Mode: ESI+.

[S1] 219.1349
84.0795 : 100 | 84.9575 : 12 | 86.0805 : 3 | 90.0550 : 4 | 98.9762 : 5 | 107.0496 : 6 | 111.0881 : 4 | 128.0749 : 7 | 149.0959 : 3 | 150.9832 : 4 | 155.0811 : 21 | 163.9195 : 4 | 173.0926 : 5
The ion is C9H19N2O4+. A better scan would help confirm this. RT = 1.8 min

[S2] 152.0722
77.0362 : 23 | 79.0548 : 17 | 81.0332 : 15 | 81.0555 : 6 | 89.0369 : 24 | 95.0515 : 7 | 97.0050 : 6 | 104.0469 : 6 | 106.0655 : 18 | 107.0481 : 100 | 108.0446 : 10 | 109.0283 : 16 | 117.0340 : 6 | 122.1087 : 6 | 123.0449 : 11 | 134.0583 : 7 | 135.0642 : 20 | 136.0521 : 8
Likely formula C8H9NO2 ([M+H]+, ion C8H10NO2+). Confidence 0.81. RT = 2.8 min.
Candidates, with the chance of each: Norepinephrine, NCC(O)c1ccc(O)c(O)c1 as [M+H-H2O]+ (17%) | 4-(Aminomethyl)benzoic acid, NCc1ccc(C(=O)O)cc1 as [M+H]+ (4%) | (4-hydroxyphenyl)acetaldehyde oxime, ON=CCc1ccc(O)cc1 as [M+H]+ (3%) | none of these (76%)
Peaks: m/z 79.0548 C6H7+ | m/z 81.0332 C5H5O+ | m/z 106.0655 C7H8N+ | m/z 107.0481 C7H7O+ | m/z 108.0446 C6H6NO+ | m/z 109.0283 C6H5O2+ | m/z 117.0340 C8H5O+ | m/z 123.0449 C7H7O2+

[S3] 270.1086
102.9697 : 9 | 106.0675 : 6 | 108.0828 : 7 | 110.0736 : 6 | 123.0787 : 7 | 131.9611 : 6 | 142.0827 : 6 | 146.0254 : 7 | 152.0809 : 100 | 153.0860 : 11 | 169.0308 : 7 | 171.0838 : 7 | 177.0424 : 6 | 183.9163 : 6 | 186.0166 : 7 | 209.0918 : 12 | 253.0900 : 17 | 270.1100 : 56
Likely formula C9H17N3O5 ([M+Na]+, ion C9H17N3NaO5+). Likely class: Carboxylic acids and derivatives. A better scan would help confirm this. Confidence 0.87. RT = 2.5 min.
Candidates for C9H17N3O5 [M+Na]+, with the chance of each: CC(O)C(=O)NC(CCCNC(N)=O)C(=O)O (in silico) (11%) | none of these (89%)
Peaks: m/z 106.0675 C7H8N+ | m/z 108.0828 C7H10N+ | m/z 152.0809 C5H11N3NaO+ | m/z 209.0918 C8H14N2NaO3+ | m/z 270.1100 precursor

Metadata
MS platform: maXis
Sample: method: maXis Q-ToF LC-MS/MS; run type: standard; material: synthetic conjugated bile acid mixture (bile acids CA, CDCA, DCA, HDCA, UDCA, muricholic acids with amino acids)
Project: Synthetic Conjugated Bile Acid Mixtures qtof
Tags: bile acids, synthesis, standards
MassIVE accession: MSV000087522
